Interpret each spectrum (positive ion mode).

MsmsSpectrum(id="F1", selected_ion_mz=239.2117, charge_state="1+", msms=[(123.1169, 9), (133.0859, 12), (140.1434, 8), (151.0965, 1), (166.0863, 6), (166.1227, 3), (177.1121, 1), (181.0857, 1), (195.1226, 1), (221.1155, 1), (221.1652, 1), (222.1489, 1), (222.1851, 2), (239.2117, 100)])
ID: Ion formula probably C14H27N2O+. Another ion of the same compound would help confirm this. Confidence 0.52. Observed at 3.8 min.
Peak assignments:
  123.1169: C9H15+
  140.1434: C9H18N+
  166.1227: C10H16NO+
  222.1851: C14H24NO+
  239.2117: precursor

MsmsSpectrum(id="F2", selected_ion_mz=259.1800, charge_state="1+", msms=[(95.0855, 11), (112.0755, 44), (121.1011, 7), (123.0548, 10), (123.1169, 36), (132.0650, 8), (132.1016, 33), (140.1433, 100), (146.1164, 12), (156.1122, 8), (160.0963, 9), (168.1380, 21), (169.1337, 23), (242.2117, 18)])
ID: Ion formula probably C16H23N2O+. Confidence 0.83. Observed at 4.0 min.
Peak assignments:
  95.0855: C7H11+
  112.0755: C6H10NO+
  121.1011: C9H13+
  123.0548: C6H7N2O+
  123.1169: C9H15+
  140.1433: C9H18N+
  168.1380: C10H18NO+
  169.1337: C9H17N2O+

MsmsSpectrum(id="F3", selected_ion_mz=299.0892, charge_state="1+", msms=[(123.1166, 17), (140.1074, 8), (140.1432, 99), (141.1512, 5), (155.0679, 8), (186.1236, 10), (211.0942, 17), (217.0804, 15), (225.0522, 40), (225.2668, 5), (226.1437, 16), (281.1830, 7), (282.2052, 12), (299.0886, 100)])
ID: Fragments with one fitting formula: 140.1074 C8H14NO+. Observed at 3.4 min.

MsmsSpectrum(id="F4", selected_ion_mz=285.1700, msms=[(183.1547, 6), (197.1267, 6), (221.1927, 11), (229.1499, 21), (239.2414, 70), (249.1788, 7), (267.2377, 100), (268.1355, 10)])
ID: Ion formula C15H25O5+; adduct and structure open. A better scan would help confirm this. Much of the strong signal is not assigned to this ion. Observed at 2.8 min.

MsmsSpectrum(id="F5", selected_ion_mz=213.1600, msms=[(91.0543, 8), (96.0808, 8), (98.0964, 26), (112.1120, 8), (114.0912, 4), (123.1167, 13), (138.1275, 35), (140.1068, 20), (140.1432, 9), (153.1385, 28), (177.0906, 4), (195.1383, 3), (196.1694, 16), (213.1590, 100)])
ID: Ion formula probably C11H21N2O2+. Confidence 0.73. Observed at 4.0 min.
Peak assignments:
  91.0543: C7H7+
  96.0808: C6H10N+
  98.0964: C6H12N+
  112.1120: C7H14N+
  114.0912: C6H12NO+
  123.1167: C9H15+
  138.1275: C9H16N+
  140.1068: C8H14NO+
  140.1432: C9H18N+
  153.1385: C9H17N2+
  213.1590: precursor

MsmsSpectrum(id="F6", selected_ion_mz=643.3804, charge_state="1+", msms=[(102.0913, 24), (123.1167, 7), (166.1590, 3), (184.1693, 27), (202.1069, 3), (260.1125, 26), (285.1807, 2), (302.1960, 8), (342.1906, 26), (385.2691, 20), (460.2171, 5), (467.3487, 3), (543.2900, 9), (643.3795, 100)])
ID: Mass differences fit C6H8O6 to 467.3487. Fragments with one fitting formula: 166.1590 C11H20N+, 123.1167 C9H15+. Observed at 3.0 min.

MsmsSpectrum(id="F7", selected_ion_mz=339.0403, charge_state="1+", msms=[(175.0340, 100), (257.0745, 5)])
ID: Ranked ion formulas (unconfirmed): C10H16N2O7PS+, score 0.18. Observed at 3.4 min.

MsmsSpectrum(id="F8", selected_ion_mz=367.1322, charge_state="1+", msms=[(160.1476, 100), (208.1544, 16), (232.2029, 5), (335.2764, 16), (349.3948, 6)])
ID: Ion formula C17H23N2O5S+; adduct and structure open. A better scan would help confirm this. Much of the strong signal is not assigned to this ion. Observed at 2.9 min.

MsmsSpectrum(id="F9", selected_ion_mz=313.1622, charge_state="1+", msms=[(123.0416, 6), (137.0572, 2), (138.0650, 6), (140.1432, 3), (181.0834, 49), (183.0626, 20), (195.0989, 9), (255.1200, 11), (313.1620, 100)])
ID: Ion C14H26NaO6+, likely [M+Na]+ of C14H26O6; structure open. Confidence 0.88. Observed at 4.1 min.
Peak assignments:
  123.0416: C5H8NaO2+
  137.0572: C6H10NaO2+
  181.0834: C8H14NaO3+
  183.0626: C7H12NaO4+
  195.0989: C9H16NaO3+
  255.1200: C11H20NaO5+
  313.1620: precursor

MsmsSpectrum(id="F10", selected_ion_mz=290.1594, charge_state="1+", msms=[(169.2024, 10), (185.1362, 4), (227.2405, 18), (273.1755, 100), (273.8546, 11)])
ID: Ion formula C13H24NO6+; adduct and structure open. A better scan would help confirm this. Much of the strong signal is not assigned to this ion. Observed at 3.2 min.

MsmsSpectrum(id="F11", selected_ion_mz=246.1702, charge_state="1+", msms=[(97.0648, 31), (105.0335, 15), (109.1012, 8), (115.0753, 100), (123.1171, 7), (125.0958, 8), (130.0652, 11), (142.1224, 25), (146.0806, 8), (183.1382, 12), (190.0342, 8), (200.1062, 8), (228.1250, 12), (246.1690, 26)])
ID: Ion formula probably C12H24NO4+. Confidence 0.89. Observed at 3.0 min.
Peak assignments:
  97.0648: C6H9O+
  105.0335: C7H5O+
  109.1012: C8H13+
  115.0753: C6H11O2+
  123.1171: C9H15+
  125.0958: C8H13O+
  130.0652: C9H8N+
  142.1224: C8H16NO+
  146.0806: C6H12NO3+
  183.1382: C11H19O2+
  246.1690: precursor

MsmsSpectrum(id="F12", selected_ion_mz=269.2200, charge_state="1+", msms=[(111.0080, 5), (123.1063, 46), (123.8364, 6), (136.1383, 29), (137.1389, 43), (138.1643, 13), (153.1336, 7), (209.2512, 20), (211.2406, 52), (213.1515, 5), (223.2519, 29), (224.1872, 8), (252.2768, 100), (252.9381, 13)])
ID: Ion formula probably C15H29N2O2+. A better scan would help confirm this. Much of the strong signal is not assigned to this ion. Observed at 3.9 min.

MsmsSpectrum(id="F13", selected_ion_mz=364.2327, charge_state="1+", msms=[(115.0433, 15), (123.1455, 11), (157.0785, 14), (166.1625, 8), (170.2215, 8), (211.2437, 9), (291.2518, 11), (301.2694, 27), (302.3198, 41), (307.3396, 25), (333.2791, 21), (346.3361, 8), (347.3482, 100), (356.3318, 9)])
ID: Ion formula probably C17H34NO7+. A better scan would help confirm this. Much of the strong signal is not assigned to this ion. Observed at 4.1 min.

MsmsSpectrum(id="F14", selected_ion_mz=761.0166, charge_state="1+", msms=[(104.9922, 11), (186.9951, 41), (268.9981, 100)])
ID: Probably not a sample metabolite as such: salt cluster ion, C18H27O18Na10+. Confidence 0.85. Observed at 3.3 min.

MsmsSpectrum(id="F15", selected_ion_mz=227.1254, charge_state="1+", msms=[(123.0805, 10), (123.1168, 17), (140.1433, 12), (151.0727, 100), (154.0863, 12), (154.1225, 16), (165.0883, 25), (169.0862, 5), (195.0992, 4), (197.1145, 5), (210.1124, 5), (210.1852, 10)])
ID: No confident match or formula. Observed at 3.8 min.

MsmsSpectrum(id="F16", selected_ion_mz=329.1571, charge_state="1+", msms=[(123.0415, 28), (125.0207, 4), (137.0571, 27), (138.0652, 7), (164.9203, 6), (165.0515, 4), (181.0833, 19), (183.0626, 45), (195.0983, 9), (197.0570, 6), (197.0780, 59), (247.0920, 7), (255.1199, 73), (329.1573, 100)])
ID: Ion C14H26NaO7+, likely [M+Na]+ of C14H26O7; structure open. Confidence 0.81. Observed at 3.4 min.
Peak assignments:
  123.0415: C5H8NaO2+
  125.0207: C4H6NaO3+
  137.0571: C6H10NaO2+
  165.0515: C7H10NaO3+
  181.0833: C8H14NaO3+
  183.0626: C7H12NaO4+
  195.0983: C9H16NaO3+
  197.0780: C8H14NaO4+
  255.1199: C11H20NaO5+
  329.1573: precursor

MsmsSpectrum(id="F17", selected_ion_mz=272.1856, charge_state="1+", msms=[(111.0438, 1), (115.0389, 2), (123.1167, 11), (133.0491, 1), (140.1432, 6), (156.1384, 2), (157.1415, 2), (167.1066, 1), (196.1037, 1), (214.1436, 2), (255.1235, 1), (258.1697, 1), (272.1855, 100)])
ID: Ion formula probably C14H26NO4+. Confidence 0.61. Observed at 4.1 min.
Peak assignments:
  111.0438: C6H7O2+
  115.0389: C5H7O3+
  123.1167: C9H15+
  133.0491: C5H9O4+
  140.1432: C9H18N+
  156.1384: C9H18NO+
  167.1066: C10H15O2+
  214.1436: C11H20NO3+
  258.1697: C13H24NO4+
  272.1855: precursor

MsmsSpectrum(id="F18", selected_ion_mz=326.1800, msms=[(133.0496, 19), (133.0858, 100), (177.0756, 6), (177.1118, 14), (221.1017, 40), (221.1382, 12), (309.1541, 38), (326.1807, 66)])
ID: Tentatively 1,3,6,9,12,15,18-heptaoxacycloicosan-2-one, O=C1OCCOCCOCCOCCOCCOCCO1 (C13H24O8, [M+NH4]+). Confidence 0.70. Observed at 4.2 min.
Candidates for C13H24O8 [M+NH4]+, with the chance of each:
  1,3,6,9,12,15,18-heptaoxacycloicosan-2-one, O=C1OCCOCCOCCOCCOCCOCCO1, p=70%
  1,4,7,10,13,16-hexaoxacyclooctadecane-2-carboxylic acid, O=C(O)C1COCCOCCOCCOCCOCCO1, p=5%
  none of these, p=25%
Peak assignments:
  133.0496: C5H9O4+
  133.0858: C6H13O3+
  177.0756: C7H13O5+
  177.1118: C8H17O4+
  221.1017: C9H17O6+
  221.1382: C10H21O5+
  309.1541: C13H25O8+
  326.1807: precursor

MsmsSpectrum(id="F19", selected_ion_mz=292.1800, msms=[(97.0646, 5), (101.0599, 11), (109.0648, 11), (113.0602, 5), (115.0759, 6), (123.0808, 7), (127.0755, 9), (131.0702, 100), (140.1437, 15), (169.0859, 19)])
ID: Fragments with one fitting formula: 140.1437 C9H18N+, 115.0759 C6H11O2+. Observed at 4.3 min.

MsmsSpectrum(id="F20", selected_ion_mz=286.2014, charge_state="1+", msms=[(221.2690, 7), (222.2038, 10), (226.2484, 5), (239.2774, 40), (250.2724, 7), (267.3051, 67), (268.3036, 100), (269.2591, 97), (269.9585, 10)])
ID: Ion formula probably C15H28NO4+. A better scan would help confirm this. Much of the strong signal is not assigned to this ion. Observed at 2.7 min.

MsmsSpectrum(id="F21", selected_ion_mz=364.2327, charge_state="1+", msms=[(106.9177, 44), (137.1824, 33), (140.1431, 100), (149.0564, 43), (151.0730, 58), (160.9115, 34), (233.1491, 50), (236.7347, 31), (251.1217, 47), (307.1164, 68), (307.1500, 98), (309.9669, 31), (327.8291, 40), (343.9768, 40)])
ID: Ion formula probably C17H34NO7+. A better scan would help confirm this. Much of the strong signal is not assigned to this ion. Observed at 4.1 min.

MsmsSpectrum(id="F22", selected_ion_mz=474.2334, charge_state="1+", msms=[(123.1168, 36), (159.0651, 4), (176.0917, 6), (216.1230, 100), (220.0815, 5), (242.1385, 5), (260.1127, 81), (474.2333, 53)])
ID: Ion formula probably C22H36NO10+. Confidence 0.50. Observed at 2.9 min.
Peak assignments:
  123.1168: C9H15+
  159.0651: C7H11O4+
  176.0917: C7H14NO4+
  216.1230: C10H18NO4+
  220.0815: C8H14NO6+
  242.1385: C12H20NO4+
  260.1127: C11H18NO6+
  474.2333: precursor

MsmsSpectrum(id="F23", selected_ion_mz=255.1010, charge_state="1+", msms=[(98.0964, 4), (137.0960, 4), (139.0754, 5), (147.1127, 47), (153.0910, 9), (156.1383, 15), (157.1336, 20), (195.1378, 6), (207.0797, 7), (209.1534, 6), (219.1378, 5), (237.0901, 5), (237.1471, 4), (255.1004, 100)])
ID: Ion C8H19N2O5S+, likely [M+H]+ of C8H18N2O5S; structure open. A better scan would help confirm this. Confidence 0.79. Observed at 2.8 min.
Candidates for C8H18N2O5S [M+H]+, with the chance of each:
  O=S(=O)(O)CC[N+]1([O-])CCN(CCO)CC1 (in silico), p=15%
  none of these, p=85%
Peak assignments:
  98.0964: C6H12N+
  139.0754: C8H11O2+
  147.1127: C6H15N2O2+
  157.1336: C8H17N2O+
  207.0797: C7H15N2O3S+
  237.0901: C8H17N2O4S+
  255.1004: precursor

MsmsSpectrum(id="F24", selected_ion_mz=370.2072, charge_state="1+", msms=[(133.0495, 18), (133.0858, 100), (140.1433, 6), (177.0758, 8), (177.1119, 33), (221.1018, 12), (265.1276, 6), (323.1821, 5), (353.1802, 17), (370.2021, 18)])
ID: Ranked ion formulas (unconfirmed): C15H32NO9+, score 0.54. If C15H32NO9+: fragment formulas: 353.1802 C15H29O9+, 265.1276 C11H21O7+, 221.1018 C9H17O6+, 177.1119 C8H17O4+, 177.0758 C7H13O5+, 133.0858 C6H13O3+, 133.0495 C5H9O4+. Mass differences fit NH3 to 353.1802. Observed at 4.3 min.

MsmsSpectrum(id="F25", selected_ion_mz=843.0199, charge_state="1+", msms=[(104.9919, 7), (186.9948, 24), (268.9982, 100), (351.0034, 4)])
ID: Probably not a sample metabolite as such: salt cluster ion, C20H30O20Na11+. Confidence 0.66. Observed at 3.3 min.

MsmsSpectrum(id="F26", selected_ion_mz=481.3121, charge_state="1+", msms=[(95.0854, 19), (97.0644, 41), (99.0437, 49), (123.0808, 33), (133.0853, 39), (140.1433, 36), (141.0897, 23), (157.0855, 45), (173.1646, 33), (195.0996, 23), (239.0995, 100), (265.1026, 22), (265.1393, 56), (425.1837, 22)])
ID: Fragments with one fitting formula: 140.1433 C9H18N+, 123.0808 C8H11O+, 95.0854 C7H11+. Observed at 4.1 min.

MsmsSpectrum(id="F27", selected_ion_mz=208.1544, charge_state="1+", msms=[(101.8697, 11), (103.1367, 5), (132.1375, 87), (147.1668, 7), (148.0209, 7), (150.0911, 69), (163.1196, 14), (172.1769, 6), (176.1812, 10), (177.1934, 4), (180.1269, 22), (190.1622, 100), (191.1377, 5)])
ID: Ion formula C9H22NO4+; adduct and structure open. A better scan would help confirm this. Much of the strong signal is not assigned to this ion. Observed at 3.5 min.

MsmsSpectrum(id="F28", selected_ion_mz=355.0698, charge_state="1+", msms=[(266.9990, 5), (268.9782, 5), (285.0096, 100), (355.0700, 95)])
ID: Likely siloxane background ion. Confidence 0.95. Observed at 3.5 min.

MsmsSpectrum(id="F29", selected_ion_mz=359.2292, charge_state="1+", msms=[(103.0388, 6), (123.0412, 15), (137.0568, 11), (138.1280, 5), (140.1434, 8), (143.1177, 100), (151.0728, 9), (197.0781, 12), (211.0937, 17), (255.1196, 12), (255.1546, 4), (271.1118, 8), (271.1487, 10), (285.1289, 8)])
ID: Fragments with one fitting formula: 140.1434 C9H18N+, 103.0388 C4H7O3+. Observed at 4.0 min.

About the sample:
Species: Homo sapiens
Instrument: LTQ Orbitrap Velos
This injection: method: lipidomics LC-MS/MS positive mode, HSS T3 column, LTQ Orbitrap Velos; treatment: mock infection; material: primary human airway epithelial cells; time: 48 h
Project: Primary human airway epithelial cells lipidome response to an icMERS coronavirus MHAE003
